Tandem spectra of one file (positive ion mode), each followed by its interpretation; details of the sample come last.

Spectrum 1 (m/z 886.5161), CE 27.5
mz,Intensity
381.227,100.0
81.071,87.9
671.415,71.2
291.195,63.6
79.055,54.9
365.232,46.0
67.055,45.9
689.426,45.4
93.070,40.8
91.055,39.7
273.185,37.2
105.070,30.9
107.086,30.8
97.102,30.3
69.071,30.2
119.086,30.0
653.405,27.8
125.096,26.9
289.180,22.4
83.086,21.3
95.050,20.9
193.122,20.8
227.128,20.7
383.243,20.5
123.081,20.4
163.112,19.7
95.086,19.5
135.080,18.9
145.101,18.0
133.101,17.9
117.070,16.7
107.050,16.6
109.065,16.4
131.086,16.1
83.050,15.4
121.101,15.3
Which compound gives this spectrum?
Peaks explained: 381.227 C21H33O6+, 365.232 C21H33O5+, 291.195 C18H27O3+, 81.071 C6H9+, 79.055 C6H7+, 67.055 C5H7+. C45H76NO16+; most likely C45H72O16 as [M+NH4]+. No structure assigned.

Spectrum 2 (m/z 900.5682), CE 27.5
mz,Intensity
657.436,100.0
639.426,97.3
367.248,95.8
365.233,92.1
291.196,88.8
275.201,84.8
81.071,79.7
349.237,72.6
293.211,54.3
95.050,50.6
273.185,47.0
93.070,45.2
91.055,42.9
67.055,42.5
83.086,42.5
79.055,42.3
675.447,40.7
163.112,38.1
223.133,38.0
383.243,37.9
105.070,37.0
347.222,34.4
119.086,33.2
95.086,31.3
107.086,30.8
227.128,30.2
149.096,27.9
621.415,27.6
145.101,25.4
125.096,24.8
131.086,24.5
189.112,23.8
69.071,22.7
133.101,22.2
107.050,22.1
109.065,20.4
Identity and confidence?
Fragments with one fitting formula: 95.050 C6H7O+, 93.070 C7H9+, 81.071 C6H9+.

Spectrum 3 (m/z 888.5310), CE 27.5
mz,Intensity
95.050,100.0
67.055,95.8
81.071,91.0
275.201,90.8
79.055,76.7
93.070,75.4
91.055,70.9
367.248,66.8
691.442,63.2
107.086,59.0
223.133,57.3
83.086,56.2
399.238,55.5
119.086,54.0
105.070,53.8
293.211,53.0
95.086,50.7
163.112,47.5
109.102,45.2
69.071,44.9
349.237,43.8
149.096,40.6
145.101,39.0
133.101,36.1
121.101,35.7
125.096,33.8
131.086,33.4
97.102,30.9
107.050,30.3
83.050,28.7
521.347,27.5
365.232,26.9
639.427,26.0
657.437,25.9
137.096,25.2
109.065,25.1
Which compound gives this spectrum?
Fragments with one fitting formula: 95.050 C6H7O+, 81.071 C6H9+, 79.055 C6H7+.

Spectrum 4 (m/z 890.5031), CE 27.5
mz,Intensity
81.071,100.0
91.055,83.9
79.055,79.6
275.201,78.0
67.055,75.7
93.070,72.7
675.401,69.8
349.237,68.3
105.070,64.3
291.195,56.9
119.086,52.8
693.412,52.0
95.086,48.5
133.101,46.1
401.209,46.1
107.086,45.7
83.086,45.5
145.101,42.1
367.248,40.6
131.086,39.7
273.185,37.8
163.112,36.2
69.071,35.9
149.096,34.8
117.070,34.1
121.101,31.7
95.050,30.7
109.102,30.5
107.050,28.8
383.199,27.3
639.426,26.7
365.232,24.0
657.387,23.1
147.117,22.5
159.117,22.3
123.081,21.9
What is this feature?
Fragments with one fitting formula: 91.055 C7H7+, 81.071 C6H9+, 79.055 C6H7+.

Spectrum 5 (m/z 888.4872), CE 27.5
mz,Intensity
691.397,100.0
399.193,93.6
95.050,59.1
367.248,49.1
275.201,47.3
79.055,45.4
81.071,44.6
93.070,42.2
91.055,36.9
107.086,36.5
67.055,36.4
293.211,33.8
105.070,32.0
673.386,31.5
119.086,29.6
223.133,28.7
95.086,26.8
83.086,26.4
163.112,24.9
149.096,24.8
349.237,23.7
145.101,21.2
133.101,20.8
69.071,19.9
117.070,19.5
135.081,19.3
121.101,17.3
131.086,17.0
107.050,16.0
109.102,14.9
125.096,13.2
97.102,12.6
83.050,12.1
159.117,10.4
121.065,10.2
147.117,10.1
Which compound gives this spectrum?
Fragments with one fitting formula: 95.050 C6H7O+, 81.071 C6H9+, 79.055 C6H7+.

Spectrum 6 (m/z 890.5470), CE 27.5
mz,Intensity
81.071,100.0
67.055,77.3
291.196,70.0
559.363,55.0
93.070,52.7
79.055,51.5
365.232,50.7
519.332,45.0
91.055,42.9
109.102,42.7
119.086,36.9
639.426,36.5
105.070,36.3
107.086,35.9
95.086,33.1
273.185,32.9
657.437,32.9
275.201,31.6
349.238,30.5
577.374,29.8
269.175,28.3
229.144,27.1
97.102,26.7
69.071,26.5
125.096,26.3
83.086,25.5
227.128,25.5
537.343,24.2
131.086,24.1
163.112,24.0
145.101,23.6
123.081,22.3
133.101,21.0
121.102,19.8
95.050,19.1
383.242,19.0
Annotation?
C45H80NO16+; most likely C45H76O16 as [M+NH4]+. No structure assigned.

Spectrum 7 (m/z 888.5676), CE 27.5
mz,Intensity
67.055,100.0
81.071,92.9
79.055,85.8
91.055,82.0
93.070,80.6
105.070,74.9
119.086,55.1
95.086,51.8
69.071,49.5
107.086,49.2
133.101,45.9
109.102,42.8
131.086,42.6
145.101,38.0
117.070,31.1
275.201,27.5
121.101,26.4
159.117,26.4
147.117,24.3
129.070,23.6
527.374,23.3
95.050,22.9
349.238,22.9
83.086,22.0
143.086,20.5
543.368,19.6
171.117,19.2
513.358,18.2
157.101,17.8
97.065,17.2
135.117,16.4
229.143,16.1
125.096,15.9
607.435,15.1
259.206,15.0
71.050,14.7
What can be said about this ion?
Fragments with one fitting formula: 91.055 C7H7+, 81.071 C6H9+, 79.055 C6H7+.

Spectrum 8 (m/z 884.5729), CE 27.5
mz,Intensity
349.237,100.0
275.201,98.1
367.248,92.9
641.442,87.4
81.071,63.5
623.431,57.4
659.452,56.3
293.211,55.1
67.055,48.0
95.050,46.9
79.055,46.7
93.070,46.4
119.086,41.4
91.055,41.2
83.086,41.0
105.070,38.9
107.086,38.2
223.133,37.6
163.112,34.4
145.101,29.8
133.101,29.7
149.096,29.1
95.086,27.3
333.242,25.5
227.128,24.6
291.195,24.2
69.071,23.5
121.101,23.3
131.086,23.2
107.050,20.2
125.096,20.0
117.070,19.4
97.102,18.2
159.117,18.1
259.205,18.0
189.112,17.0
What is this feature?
C47H82NO14+; most likely C47H78O14 as [M+NH4]+. No structure assigned.

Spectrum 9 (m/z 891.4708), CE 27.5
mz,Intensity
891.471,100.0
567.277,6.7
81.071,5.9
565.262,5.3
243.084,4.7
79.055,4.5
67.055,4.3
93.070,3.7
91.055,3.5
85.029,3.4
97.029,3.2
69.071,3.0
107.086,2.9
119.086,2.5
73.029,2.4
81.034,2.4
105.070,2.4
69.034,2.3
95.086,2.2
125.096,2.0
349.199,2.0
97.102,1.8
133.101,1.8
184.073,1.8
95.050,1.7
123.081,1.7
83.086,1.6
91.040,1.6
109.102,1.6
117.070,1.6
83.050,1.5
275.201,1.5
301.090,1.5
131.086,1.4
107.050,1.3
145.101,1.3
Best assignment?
Ion formula probably C45H72NaO16+.

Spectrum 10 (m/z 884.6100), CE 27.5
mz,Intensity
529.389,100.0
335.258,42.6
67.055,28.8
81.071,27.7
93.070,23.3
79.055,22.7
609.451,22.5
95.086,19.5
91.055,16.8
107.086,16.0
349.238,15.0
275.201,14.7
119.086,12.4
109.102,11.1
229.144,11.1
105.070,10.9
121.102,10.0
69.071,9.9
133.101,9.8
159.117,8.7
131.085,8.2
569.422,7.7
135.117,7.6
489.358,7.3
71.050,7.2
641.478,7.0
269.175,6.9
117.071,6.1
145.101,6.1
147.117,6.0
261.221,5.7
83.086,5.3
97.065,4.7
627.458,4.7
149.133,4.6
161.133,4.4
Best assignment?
Fragments with one fitting formula: 95.086 C7H11+, 93.070 C7H9+, 91.055 C7H7+.

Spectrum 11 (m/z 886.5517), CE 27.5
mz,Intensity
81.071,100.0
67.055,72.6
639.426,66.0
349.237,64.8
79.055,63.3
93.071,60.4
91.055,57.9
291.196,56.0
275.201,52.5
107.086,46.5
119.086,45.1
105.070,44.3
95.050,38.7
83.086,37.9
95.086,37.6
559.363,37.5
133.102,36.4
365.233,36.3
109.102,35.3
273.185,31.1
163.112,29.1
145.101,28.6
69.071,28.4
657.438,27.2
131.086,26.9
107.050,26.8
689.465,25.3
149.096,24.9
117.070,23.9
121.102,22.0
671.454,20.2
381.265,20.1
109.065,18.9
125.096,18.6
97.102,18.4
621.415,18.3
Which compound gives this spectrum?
Fragments with one fitting formula: 93.071 C7H9+, 91.055 C7H7+, 81.071 C6H9+.

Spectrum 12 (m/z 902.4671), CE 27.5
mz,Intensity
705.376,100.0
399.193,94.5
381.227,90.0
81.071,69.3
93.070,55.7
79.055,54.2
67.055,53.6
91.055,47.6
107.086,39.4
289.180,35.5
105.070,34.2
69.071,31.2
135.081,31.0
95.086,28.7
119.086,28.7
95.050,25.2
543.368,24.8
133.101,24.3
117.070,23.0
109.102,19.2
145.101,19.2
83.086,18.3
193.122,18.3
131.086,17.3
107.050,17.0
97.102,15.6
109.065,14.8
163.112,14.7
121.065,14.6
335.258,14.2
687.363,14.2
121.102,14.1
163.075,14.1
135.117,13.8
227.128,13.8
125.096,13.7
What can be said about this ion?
Fragments with one fitting formula: 93.070 C7H9+, 81.071 C6H9+, 79.055 C6H7+.

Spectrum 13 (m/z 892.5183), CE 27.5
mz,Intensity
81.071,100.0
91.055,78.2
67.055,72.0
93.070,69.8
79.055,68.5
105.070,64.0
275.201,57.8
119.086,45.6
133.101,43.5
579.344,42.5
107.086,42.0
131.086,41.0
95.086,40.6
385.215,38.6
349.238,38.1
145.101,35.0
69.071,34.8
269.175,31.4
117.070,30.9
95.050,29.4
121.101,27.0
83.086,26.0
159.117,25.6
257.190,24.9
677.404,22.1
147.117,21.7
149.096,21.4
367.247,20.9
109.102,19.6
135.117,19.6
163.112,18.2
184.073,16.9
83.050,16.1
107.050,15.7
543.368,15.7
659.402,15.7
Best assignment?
Fragments with one fitting formula: 93.070 C7H9+, 91.055 C7H7+, 81.071 C6H9+.

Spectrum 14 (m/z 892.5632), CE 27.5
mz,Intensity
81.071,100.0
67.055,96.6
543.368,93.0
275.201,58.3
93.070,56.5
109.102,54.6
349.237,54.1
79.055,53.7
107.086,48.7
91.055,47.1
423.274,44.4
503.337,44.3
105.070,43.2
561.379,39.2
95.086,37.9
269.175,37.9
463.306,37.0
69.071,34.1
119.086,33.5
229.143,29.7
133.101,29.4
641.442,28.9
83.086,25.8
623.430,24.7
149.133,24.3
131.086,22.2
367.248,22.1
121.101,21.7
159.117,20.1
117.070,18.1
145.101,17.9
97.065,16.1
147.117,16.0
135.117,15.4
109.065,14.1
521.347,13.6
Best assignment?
Fragments with one fitting formula: 109.102 C8H13+, 93.070 C7H9+, 81.071 C6H9+.

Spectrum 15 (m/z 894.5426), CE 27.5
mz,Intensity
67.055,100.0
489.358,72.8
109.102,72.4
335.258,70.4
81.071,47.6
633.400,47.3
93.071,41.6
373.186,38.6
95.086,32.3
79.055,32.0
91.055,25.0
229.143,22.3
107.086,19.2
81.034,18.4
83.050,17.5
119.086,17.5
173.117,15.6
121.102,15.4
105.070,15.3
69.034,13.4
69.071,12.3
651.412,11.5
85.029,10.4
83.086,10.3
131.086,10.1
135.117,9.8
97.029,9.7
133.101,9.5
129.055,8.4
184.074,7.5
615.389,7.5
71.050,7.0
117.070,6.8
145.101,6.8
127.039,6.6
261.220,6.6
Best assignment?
Fragments with one fitting formula: 109.102 C8H13+, 93.071 C7H9+, 81.071 C6H9+.

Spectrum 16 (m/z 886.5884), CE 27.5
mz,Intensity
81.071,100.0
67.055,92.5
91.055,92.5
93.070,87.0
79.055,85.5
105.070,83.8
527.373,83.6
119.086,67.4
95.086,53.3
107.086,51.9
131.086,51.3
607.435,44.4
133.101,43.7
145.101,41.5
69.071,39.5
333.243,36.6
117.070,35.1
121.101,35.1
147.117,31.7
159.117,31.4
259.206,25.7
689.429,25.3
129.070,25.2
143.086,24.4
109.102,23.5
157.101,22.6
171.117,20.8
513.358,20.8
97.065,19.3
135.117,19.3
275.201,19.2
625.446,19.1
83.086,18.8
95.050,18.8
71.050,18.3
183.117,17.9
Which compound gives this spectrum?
Fragments with one fitting formula: 93.070 C7H9+, 91.055 C7H7+, 81.071 C6H9+.

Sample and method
Organism listed for the study: Begonia cucullata
Mass spectrometer: Q Exactive
Project: Reference metabolome of Begonia cucullata, several tissues, redundant spectra removed
